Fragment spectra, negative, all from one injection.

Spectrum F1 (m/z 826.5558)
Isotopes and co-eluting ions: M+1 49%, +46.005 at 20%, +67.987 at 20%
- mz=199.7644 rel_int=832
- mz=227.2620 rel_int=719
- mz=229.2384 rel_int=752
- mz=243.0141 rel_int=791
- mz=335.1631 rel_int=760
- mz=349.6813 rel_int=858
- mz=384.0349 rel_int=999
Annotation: Ion formula probably C45H81NO10P-. RT 15.4 min. CE 25.

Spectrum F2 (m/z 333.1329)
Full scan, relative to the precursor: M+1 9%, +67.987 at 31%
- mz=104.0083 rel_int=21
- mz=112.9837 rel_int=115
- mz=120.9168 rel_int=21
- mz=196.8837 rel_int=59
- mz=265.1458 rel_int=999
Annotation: [M-H+HCOONa]- of C12H26O4S; a weak lead is Dodecyl sulfate, CCCCCCCCCCCCOS(=O)(=O)O or something close to it. This ion alone may not settle the call. Estimated probability 0.53. RT 15.3 min. CE 25.
Assigned peaks: 265.1458: C12H25O4S-

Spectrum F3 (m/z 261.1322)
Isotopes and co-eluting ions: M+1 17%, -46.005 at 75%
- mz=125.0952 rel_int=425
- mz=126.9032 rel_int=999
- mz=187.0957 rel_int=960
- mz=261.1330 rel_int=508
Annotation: Ion formula probably C12H21O6-. A better scan would help confirm this. Estimated probability 0.83. RT 15.4 min. CE 25.
Assigned peaks: 261.1330: precursor; 187.0957: C9H15O4-; 125.0952: C8H13O-

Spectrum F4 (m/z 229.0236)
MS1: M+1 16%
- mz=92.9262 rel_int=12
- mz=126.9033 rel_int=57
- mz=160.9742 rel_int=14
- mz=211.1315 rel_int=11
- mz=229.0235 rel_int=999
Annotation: Reads as inorganic or metal-containing ion. A better scan would help confirm this. Estimated probability 0.78. RT 15.4 min. CE 25.

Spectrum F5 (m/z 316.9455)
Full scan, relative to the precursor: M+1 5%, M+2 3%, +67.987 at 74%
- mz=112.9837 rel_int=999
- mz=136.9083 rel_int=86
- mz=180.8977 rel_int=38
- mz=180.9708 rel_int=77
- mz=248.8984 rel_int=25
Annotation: Reads as inorganic or metal-containing ion. Estimated probability 0.80. RT 15.3 min. CE 25.

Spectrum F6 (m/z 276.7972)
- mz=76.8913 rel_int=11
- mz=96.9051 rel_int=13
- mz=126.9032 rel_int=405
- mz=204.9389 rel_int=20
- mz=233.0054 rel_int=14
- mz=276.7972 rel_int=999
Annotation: Reads as inorganic or metal-containing ion. Estimated probability 0.65. RT 15.4 min. CE 25.

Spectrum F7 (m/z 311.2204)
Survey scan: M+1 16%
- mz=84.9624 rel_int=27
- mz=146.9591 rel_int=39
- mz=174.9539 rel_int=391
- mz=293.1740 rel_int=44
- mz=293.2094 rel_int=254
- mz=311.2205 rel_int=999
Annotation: Ion formula probably C18H31O4-. RT 15.4 min. CE 25.

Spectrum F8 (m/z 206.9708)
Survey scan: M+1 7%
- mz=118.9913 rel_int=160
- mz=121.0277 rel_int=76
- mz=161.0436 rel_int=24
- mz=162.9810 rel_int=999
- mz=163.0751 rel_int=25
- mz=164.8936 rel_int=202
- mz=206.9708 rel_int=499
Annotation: Reads as inorganic or metal-containing ion. A better scan would help confirm this. Estimated probability 0.78. RT 15.4 min. CE 25.

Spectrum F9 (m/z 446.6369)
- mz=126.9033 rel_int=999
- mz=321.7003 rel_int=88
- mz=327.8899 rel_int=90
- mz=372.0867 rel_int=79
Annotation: Reads as inorganic or metal-containing ion. Estimated probability 0.65. RT 15.4 min. CE 25.

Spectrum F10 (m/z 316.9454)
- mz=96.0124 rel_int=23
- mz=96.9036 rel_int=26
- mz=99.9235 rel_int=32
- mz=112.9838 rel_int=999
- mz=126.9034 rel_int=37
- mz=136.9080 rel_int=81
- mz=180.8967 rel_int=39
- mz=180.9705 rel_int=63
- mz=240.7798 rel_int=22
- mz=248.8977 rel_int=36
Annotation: Reads as inorganic or metal-containing ion. Estimated probability 0.80. The spectrum may be mixed. RT 15.5 min. CE 25.

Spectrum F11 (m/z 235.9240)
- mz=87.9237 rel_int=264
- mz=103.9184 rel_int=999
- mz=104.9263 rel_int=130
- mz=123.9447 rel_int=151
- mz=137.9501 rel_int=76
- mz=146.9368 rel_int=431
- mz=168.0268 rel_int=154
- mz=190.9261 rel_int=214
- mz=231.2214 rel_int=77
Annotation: Reads as inorganic or metal-containing ion. Estimated probability 0.80. RT 15.4 min. CE 25.

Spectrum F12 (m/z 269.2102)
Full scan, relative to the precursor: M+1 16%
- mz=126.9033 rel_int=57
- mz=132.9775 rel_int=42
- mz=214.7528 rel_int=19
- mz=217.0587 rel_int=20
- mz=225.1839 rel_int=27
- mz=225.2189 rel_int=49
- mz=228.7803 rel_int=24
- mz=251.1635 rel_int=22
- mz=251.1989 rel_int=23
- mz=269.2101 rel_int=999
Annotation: Composition C16H29O3-; not identified further. A better scan would help confirm this. RT 15.4 min. CE 25.

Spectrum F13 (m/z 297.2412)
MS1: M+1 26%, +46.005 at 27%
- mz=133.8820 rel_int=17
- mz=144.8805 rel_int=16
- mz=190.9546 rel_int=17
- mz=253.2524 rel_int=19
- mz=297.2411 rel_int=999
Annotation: Ion formula probably C18H33O3-. RT 15.4 min. CE 25.

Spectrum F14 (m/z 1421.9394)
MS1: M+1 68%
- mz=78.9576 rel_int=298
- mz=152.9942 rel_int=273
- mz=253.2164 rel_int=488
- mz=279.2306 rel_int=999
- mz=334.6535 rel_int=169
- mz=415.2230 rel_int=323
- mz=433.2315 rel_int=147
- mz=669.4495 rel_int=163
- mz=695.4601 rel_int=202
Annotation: Ion C79H139O17P2-, likely [M-H]- of C79H140O17P2; structure open. Class: Glycerophospholipids. Estimated probability 0.72. RT 15.5 min. CE 25.
Assigned peaks: 433.2315: C21H38O7P-; 415.2230: C21H36O6P-; 279.2306: C18H31O2-; 152.9942: C3H6O5P-; 78.9576: O3P-

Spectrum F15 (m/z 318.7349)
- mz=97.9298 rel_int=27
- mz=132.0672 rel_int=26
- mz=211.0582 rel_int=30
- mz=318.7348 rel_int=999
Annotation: Reads as inorganic or metal-containing ion. A better scan would help confirm this. Estimated probability 0.78. RT 15.4 min. CE 25.

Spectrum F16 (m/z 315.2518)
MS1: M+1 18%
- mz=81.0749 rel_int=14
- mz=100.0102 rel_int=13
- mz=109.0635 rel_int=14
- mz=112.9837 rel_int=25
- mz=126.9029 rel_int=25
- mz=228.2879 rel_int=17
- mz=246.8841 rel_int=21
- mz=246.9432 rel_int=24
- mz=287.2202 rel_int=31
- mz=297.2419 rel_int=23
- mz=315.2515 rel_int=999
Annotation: Ion formula probably C18H35O4-. RT 15.4 min. CE 25.

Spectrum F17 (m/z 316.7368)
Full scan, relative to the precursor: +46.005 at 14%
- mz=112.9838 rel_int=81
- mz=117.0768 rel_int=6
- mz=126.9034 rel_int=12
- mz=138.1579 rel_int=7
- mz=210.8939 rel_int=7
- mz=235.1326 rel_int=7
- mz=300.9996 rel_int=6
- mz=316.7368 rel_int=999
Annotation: Reads as inorganic or metal-containing ion. A better scan would help confirm this. Estimated probability 0.78. RT 15.4 min. CE 25.

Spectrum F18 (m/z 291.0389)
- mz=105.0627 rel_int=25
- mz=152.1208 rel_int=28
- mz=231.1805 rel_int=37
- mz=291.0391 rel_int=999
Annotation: Reads as inorganic or metal-containing ion. A better scan would help confirm this. Estimated probability 0.78. RT 15.4 min. CE 25.

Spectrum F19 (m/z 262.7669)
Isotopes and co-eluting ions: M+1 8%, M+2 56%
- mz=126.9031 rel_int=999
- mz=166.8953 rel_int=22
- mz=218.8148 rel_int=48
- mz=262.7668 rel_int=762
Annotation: Reads as inorganic or metal-containing ion. Estimated probability 0.80. RT 15.4 min. CE 25.

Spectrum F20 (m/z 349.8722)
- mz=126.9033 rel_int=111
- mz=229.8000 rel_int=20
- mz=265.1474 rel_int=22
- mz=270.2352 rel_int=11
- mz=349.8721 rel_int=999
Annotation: Reads as inorganic or metal-containing ion. Estimated probability 0.65. RT 15.4 min. CE 25.

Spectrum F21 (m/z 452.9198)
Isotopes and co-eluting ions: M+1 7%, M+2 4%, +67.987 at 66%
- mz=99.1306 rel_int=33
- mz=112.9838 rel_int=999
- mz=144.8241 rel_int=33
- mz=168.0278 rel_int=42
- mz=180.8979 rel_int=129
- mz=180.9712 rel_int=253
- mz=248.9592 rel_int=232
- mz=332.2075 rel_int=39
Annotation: Reads as inorganic or metal-containing ion. Estimated probability 0.80. RT 15.3 min. CE 25.

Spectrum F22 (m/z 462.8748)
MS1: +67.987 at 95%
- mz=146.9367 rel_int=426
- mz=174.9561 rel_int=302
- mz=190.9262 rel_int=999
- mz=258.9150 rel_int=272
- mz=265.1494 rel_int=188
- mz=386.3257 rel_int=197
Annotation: Reads as inorganic or metal-containing ion. Estimated probability 0.80. RT 15.3 min. CE 25.

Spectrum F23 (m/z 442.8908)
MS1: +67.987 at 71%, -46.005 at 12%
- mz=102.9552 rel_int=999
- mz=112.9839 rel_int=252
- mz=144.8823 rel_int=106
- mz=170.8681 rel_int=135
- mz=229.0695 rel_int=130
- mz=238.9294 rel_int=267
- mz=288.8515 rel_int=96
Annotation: Reads as inorganic or metal-containing ion. Estimated probability 0.80. RT 15.3 min. CE 25.

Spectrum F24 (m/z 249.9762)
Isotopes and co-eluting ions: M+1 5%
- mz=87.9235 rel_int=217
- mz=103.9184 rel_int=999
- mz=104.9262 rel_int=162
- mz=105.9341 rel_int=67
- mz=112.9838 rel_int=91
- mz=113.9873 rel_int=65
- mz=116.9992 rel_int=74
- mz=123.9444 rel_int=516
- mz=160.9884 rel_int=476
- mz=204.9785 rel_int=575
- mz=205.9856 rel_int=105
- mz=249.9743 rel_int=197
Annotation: Reads as inorganic or metal-containing ion. Estimated probability 0.80. RT 15.4 min. CE 25.

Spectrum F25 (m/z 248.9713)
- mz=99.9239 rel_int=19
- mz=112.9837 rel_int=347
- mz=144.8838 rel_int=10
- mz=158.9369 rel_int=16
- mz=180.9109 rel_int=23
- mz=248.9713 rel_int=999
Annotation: Reads as inorganic or metal-containing ion. A better scan would help confirm this. Estimated probability 0.78. RT 15.4 min. CE 25.

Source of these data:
Sample origin: Mus musculus
Mass spectrometer: Thermo Q Exactive Plus Orbitrap
Sample: time: 16 weeks; material: liver; genotype: wild type; treatment: high-fat diet; method: negative mode, reversed phase C18; chromatography: Reversed phase; ACQUITY UPLC CSH C18 (100 x 2.1mm,1.7um)
Study: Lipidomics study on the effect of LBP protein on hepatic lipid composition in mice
